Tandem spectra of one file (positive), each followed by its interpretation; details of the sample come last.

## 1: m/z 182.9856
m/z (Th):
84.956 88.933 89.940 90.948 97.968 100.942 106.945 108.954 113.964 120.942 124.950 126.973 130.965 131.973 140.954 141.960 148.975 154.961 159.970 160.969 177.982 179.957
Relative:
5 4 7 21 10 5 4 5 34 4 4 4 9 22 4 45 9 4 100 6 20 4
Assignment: Reads as inorganic or metal-containing ion. Retention time: 10.7 min.

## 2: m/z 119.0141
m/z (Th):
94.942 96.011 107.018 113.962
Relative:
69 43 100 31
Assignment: Reads as inorganic or metal-containing ion. This scan alone may not settle the call. Retention time: 11.6 min.

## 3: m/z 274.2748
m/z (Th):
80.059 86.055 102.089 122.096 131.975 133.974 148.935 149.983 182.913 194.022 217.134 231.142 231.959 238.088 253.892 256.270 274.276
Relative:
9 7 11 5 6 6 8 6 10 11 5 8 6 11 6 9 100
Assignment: The ion is C16H36NO2+. This scan alone may not settle the call. Retention time: 11.5 min.

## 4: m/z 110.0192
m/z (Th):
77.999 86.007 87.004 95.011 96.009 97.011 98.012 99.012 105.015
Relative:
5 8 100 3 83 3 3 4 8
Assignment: Reads as magnesium adduct ion (MgC2H7O2Na+). Retention time: 10.5 min.

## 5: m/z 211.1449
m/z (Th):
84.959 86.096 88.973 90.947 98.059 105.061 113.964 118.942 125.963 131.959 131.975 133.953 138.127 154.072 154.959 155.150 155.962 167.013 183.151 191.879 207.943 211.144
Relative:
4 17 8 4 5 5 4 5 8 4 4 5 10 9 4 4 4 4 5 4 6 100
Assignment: Tentative composition C11H19N2O2+. Retention time: 10.4 min.

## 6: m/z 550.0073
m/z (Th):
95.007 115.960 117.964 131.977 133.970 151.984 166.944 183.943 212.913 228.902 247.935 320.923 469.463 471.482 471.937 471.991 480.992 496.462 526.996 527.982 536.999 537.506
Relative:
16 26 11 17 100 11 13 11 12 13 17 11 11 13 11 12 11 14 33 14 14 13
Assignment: Reads as inorganic or metal-containing ion. This scan alone may not settle the call. Retention time: 10.4 min.

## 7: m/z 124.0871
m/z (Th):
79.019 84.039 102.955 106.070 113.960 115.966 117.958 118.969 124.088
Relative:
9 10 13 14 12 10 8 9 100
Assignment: Tentative composition C6H10N3+. This scan alone may not settle the call. Retention time: 12.3 min.

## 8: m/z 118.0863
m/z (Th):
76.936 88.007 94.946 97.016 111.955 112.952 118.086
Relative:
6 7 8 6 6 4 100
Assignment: Tentative composition C5H12NO2+. Retention time: 11.7 min.

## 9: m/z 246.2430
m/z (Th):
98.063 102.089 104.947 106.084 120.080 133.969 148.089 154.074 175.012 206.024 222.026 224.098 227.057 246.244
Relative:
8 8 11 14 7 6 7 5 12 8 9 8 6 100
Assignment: Tentative composition C14H32NO2+. Retention time: 11.4 min.

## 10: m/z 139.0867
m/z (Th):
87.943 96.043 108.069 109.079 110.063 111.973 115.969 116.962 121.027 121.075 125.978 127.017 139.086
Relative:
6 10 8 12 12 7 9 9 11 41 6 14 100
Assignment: Ion C7H11N2O+, likely [M+H]+ of C7H10N2O; structure open. Retention time: 11.0 min.

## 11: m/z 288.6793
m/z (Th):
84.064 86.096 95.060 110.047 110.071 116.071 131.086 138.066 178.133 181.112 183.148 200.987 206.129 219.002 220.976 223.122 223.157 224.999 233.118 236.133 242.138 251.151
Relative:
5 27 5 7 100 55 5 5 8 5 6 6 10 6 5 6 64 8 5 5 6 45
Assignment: Small ions: 86.096 C5H12N+. No formula scored well. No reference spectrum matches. Retention time: 11.2 min.

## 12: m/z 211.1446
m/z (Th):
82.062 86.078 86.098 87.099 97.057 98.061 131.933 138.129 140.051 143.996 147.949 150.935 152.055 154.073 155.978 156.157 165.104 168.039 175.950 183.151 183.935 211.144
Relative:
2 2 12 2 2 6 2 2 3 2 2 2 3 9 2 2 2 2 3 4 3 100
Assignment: Ion C11H19N2O2+, likely [M+H]+ of C11H18N2O2; structure open. Retention time: 11.4 min.

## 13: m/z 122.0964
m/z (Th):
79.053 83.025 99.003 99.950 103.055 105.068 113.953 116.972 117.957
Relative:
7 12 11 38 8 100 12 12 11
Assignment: The ion is C8H12N+. This scan alone may not settle the call. Retention time: 11.4 min.

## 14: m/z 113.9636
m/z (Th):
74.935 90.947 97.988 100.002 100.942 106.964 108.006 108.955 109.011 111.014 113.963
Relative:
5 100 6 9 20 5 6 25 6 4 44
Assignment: Reads as inorganic or metal-containing ion. Retention time: 10.7 min.

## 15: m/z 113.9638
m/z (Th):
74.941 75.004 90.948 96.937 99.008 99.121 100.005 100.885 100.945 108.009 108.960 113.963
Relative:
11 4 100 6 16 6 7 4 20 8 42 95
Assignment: Reads as inorganic or metal-containing ion. Retention time: 11.5 min.

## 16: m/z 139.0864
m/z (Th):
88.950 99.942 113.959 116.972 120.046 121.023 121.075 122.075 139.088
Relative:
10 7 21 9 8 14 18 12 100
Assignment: The ion is C7H11N2O+. This scan alone may not settle the call. Retention time: 10.6 min.

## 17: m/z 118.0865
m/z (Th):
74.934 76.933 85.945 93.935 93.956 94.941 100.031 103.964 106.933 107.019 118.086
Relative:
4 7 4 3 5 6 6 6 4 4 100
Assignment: Tentative composition C5H12NO2+. Retention time: 12.2 min.

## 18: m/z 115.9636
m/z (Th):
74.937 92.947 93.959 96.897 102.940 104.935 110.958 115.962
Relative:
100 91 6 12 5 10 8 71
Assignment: Reads as inorganic or metal-containing ion. Retention time: 12.0 min.

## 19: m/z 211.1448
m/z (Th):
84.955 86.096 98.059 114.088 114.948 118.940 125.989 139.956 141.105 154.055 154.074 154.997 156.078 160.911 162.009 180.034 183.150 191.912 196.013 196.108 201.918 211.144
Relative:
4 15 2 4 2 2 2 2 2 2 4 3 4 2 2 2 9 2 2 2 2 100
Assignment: Tentative composition C11H19N2O2+. Retention time: 10.9 min.

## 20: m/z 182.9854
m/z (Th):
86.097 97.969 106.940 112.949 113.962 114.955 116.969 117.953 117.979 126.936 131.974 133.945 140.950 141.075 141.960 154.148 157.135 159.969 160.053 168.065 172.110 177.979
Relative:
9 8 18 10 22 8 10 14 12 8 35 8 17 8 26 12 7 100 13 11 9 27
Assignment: Reads as inorganic or metal-containing ion. This scan alone may not settle the call. Retention time: 11.5 min.

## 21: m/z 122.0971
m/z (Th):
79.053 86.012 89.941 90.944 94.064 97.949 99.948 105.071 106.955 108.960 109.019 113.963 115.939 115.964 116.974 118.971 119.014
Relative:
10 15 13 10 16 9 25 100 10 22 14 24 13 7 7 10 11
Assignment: Tentatively Phenethylamine, NCCc1ccccc1 (C8H11N, [M+H]+). Much of the strong signal is not assigned to this ion. Retention time: 10.4 min.

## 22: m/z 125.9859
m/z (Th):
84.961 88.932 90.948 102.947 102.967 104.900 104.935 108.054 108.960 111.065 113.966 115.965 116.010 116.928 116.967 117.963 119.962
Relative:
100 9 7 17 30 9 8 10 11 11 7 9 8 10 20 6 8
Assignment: Reads as inorganic or metal-containing ion. Retention time: 10.4 min.

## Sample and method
Organism: Escherichia coli
Instrument: maXis 4G
Sample metadata: material: culture supernatant; medium: tryptic soy broth; extract: solid-phase extraction, methanol eluate
Data set: AMG Bloom Attack
Tags: bacteria, cultures, bloom
